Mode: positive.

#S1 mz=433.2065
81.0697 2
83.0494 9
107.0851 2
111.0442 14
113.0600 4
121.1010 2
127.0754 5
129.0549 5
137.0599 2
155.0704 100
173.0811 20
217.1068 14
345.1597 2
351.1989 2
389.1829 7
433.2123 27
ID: Tentatively 1,4,7,14,17,20-hexaoxacyclohexacosane-8,13,21,26-tetrone, O=C1CCCCC(=O)OCCOCCOC(=O)CCCCC(=O)OCCOCCO1 (C20H32O10, [M+H]+). Likely class: Carboxylic acids and derivatives. Eluted at 7.6 min.
Peak formulas, by exact mass: m/z 83.0494 C5H7O+; m/z 111.0442 C6H7O2+; m/z 127.0754 C7H11O2+; m/z 129.0549 C6H9O3+; m/z 155.0704 C8H11O3+; m/z 173.0811 C8H13O4+; m/z 217.1068 C10H17O5+
Structure candidates for C20H32O10 [M+H]+, most likely first: 1,4,7,14,17,20-hexaoxacyclohexacosane-8,13,21,26-tetrone, O=C1CCCCC(=O)OCCOCCOC(=O)CCCCC(=O)OCCOCCO1 64%; not listed 36%

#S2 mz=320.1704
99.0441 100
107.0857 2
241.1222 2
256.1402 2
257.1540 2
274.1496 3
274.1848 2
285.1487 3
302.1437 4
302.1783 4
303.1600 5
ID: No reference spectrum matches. Formula candidates: C14H26NO7+, score 0.35. By mass alone: 99.0441 C5H7O2+. Eluted at 6.7 min.

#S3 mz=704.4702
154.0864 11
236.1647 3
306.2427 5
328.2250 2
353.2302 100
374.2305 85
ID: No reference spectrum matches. Formula candidates: C38H67NNaO9+, score 0.24. By mass alone: 154.0864 C8H12NO2+. Eluted at 10.5 min.

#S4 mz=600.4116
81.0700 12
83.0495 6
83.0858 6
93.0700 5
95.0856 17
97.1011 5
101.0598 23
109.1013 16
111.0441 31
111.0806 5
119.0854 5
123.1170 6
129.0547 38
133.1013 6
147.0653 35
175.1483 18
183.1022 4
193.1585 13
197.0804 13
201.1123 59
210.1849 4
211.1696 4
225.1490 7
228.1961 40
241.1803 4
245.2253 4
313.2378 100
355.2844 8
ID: Ion formula probably C32H58NO9+. Another ion of the same compound would help confirm this. Eluted at 11.5 min.
Peak formulas, by exact mass: m/z 81.0700 C6H9+; m/z 83.0495 C5H7O+; m/z 83.0858 C6H11+; m/z 93.0700 C7H9+; m/z 95.0856 C7H11+; m/z 97.1011 C7H13+; m/z 101.0598 C5H9O2+; m/z 109.1013 C8H13+; m/z 111.0441 C6H7O2+; m/z 111.0806 C7H11O+; m/z 119.0854 C9H11+; m/z 123.1170 C9H15+; m/z 129.0547 C6H9O3+; m/z 133.1013 C10H13+; m/z 147.0653 C6H11O4+; m/z 175.1483 C13H19+; m/z 183.1022 C10H15O3+; m/z 193.1585 C13H21O+; m/z 197.0804 C10H13O4+; m/z 201.1123 C10H17O4+; m/z 210.1849 C13H24NO+; m/z 211.1696 C13H23O2+; m/z 225.1490 C13H21O3+; m/z 228.1961 C13H26NO2+; m/z 241.1803 C14H25O3+; m/z 313.2378 C18H33O4+; m/z 355.2844 C21H39O4+

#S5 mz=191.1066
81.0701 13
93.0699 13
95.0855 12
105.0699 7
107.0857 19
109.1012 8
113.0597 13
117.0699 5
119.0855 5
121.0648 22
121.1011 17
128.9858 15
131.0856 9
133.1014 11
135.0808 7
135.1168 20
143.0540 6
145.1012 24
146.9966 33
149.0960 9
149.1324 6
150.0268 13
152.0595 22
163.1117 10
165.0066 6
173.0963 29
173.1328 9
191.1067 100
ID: The ion is C12H15O2+. Eluted at 9.3 min.
Peak formulas, by exact mass: m/z 81.0701 C6H9+; m/z 93.0699 C7H9+ loss of C5H6O2; m/z 95.0855 C7H11+ loss of C5H4O2; m/z 105.0699 C8H9+ loss of C4H6O2; m/z 107.0857 C8H11+ loss of C4H4O2; m/z 109.1012 C8H13+ loss of C4H2O2; m/z 113.0597 C6H9O2+ loss of C6H6; m/z 117.0699 C9H9+ loss of C3H6O2; m/z 119.0855 C9H11+ loss of C3H4O2; m/z 121.0648 C8H9O+ loss of C4H6O; m/z 121.1011 C9H13+ loss of C3H2O2; m/z 131.0856 C10H11+ loss of C2H4O2; m/z 133.1014 C10H13+ loss of C2H2O2; m/z 135.0808 C9H11O+ loss of C3H4O; m/z 135.1168 C10H15+ loss of C2O2; m/z 145.1012 C11H13+ loss of CH2O2; m/z 149.0960 C10H13O+ loss of C2H2O; m/z 163.1117 C11H15O+ loss of CO; m/z 173.0963 C12H13O+ loss of H2O; m/z 191.1067 precursor
Structure candidates, most likely first: Anisyl butyrate, CCCC(=O)OCc1ccc(OC)cc1 as [M+H-H2O]+ 8%; CCC=Cc1oc(O)c2c1CCC=C2 as [M+H]+ 4%; 2-(2-Isopropyl-5-methylphenoxy)acetic acid, Cc1ccc(C(C)C)c(OCC(=O)O)c1 as [M+H-H2O]+ 4%; not listed 84%

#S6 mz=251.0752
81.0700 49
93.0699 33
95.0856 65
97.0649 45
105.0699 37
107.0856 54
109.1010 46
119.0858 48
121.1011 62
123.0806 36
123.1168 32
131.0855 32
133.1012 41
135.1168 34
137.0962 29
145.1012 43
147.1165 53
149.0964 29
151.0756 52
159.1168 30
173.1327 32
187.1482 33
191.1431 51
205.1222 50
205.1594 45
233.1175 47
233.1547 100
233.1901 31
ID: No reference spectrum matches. No formula scored well. By mass alone: 159.1168 C12H15+, 151.0756 C9H11O2+, 149.0964 C10H13O+, 147.1165 C11H15+, 145.1012 C11H13+, 137.0962 C9H13O+, 133.1012 C10H13+, 131.0855 C10H11+, 123.0806 C8H11O+, 121.1011 C9H13+, 119.0858 C9H11+, 109.1010 C8H13+, 107.0856 C8H11+, 105.0699 C8H9+, 97.0649 C6H9O+, 95.0856 C7H11+, 93.0699 C7H9+, 81.0700 C6H9+. Eluted at 9.0 min.

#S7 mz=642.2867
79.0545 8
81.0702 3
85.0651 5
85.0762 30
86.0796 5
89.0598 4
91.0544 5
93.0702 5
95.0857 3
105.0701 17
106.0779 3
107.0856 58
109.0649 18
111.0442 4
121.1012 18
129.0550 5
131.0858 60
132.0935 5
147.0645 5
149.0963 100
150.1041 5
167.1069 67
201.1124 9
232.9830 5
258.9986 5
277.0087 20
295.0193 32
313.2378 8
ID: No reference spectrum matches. Formula candidates: C29H44N3O13+, score 0.11. By mass alone: 167.1069 C10H15O2+, 149.0963 C10H13O+, 131.0858 C10H11+, 121.1012 C9H13+, 109.0649 C7H9O+, 107.0856 C8H11+, 105.0701 C8H9+, 93.0702 C7H9+, 91.0544 C7H7+, 85.0762 C4H9N2+, 79.0545 C6H7+. Eluted at 11.5 min.

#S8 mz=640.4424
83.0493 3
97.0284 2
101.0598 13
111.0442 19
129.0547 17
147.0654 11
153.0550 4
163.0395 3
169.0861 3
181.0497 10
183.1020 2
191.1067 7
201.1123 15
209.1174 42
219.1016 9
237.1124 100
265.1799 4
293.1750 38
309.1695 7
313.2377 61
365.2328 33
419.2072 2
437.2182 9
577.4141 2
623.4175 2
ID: Likely formula C35H58O9 ([M+NH4]+, ion C35H62NO9+). Eluted at 11.5 min.
Peak formulas, by exact mass: m/z 101.0598 C5H9O2+; m/z 111.0442 C6H7O2+; m/z 129.0547 C6H9O3+; m/z 147.0654 C6H11O4+; m/z 153.0550 C8H9O3+; m/z 181.0497 C9H9O4+; m/z 191.1067 C12H15O2+; m/z 201.1123 C10H17O4+; m/z 209.1174 C12H17O3+; m/z 219.1016 C13H15O3+; m/z 237.1124 C13H17O4+; m/z 293.1750 C17H25O4+; m/z 309.1695 C17H25O5+; m/z 313.2377 C18H33O4+; m/z 365.2328 C21H33O5+

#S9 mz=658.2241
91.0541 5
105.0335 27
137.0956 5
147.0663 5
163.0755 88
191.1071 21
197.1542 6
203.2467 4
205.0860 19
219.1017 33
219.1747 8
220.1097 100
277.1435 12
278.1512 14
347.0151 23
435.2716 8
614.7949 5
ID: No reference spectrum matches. Formula candidates: C31H36N3O13+, score 0.17. By mass alone: 91.0541 C7H7+. Eluted at 11.2 min.

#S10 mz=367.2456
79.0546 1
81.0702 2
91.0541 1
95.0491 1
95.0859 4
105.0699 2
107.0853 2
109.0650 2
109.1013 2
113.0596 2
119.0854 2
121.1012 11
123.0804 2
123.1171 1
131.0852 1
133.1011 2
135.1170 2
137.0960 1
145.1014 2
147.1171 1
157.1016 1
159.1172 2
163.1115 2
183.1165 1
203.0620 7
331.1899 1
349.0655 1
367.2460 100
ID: Likely formula C19H36O5 ([M+Na]+, ion C19H36NaO5+). Another ion of the same compound would help confirm this. Eluted at 9.7 min.
Peak formulas, by exact mass: m/z 79.0546 C6H7+; m/z 81.0702 C6H9+; m/z 91.0541 C7H7+; m/z 95.0491 C6H7O+; m/z 95.0859 C7H11+; m/z 105.0699 C8H9+; m/z 107.0853 C8H11+; m/z 109.0650 C7H9O+; m/z 109.1013 C8H13+; m/z 113.0596 C6H9O2+; m/z 119.0854 C9H11+; m/z 121.1012 C9H13+; m/z 123.0804 C8H11O+; m/z 123.1171 C9H15+; m/z 131.0852 C10H11+; m/z 133.1011 C10H13+; m/z 135.1170 C10H15+; m/z 137.0960 C9H13O+; m/z 145.1014 C11H13+; m/z 147.1171 C11H15+; m/z 157.1016 C12H13+; m/z 159.1172 C12H15+; m/z 163.1115 C11H15O+; m/z 183.1165 C14H15+; m/z 367.2460 precursor

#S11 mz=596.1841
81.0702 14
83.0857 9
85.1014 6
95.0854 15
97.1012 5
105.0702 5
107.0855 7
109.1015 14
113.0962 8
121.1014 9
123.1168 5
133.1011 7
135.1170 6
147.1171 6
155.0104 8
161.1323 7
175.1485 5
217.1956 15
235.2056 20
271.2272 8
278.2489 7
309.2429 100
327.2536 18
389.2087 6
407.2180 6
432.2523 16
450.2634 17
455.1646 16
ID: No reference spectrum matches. No formula scored well. Neutral losses: C2H8NO4P to 455.1646. By mass alone: 161.1323 C12H17+, 147.1171 C11H15+, 135.1170 C10H15+, 133.1011 C10H13+, 123.1168 C9H15+, 121.1014 C9H13+, 113.0962 C7H13O+, 109.1015 C8H13+, 107.0855 C8H11+, 95.0854 C7H11+, 85.1014 C6H13+, 83.0857 C6H11+, 81.0702 C6H9+. Eluted at 9.2 min.

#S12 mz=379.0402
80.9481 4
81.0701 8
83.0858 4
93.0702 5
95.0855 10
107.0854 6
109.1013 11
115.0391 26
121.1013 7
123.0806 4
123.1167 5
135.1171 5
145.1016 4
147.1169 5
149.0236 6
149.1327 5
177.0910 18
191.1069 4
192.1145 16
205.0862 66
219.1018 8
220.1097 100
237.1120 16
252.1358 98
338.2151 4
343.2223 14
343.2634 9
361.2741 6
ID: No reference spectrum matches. No formula scored well. By mass alone: 149.1327 C11H17+, 147.1169 C11H15+, 135.1171 C10H15+, 123.1167 C9H15+, 121.1013 C9H13+, 115.0391 C5H7O3+, 109.1013 C8H13+, 107.0854 C8H11+, 95.0855 C7H11+, 81.0701 C6H9+. Eluted at 10.7 min.

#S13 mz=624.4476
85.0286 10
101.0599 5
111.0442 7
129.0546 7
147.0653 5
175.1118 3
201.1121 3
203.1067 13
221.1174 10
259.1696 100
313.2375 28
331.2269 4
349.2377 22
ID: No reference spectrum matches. Formula candidates: C35H62NO8+, score 0.85. Under C35H62NO8+: peaks explained: 349.2377 C21H33O4+, 331.2269 C21H31O3+, 313.2375 C18H33O4+, 259.1696 C17H23O2+, 221.1174 C13H17O3+, 203.1067 C13H15O2+, 147.0653 C6H11O4+, 129.0546 C6H9O3+, 111.0442 C6H7O2+, 101.0599 C5H9O2+, 85.0286 C4H5O2+. Eluted at 11.5 min.

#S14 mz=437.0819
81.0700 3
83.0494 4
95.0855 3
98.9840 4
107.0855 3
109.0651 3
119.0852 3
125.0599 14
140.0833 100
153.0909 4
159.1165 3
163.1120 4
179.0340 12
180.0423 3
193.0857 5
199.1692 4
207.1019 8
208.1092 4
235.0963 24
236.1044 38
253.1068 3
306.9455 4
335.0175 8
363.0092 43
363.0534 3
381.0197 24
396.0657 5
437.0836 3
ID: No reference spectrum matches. Formula candidates: C14H23NaO12P+, score 0.24; C18H17N2O11+, score 0.20; C21H22ClO6S+, score 0.12. Neutral losses: C4H8 to 381.0197. By mass alone: 125.0599 C7H9O2+. Eluted at 10.1 min.

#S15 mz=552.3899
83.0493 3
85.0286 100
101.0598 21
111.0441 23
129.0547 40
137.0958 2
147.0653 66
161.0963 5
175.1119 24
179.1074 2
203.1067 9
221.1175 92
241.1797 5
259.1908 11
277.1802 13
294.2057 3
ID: Ion formula probably C31H54NO7+. Another ion of the same compound would help confirm this. Eluted at 11.4 min.
Peak formulas, by exact mass: m/z 85.0286 C4H5O2+; m/z 101.0598 C5H9O2+; m/z 111.0441 C6H7O2+; m/z 129.0547 C6H9O3+; m/z 147.0653 C6H11O4+; m/z 161.0963 C11H13O+; m/z 175.1119 C12H15O+; m/z 203.1067 C13H15O2+; m/z 221.1175 C13H17O3+; m/z 241.1797 C14H25O3+; m/z 259.1908 C14H27O4+; m/z 277.1802 C17H25O3+

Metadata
Source given for the study: environmental samples
MS platform: Q Exactive
Material: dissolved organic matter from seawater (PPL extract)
Extract: solid phase extraction (PPL), methanol
Method: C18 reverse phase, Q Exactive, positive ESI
Project: Lab ETNP 2017 and 2018
Accession: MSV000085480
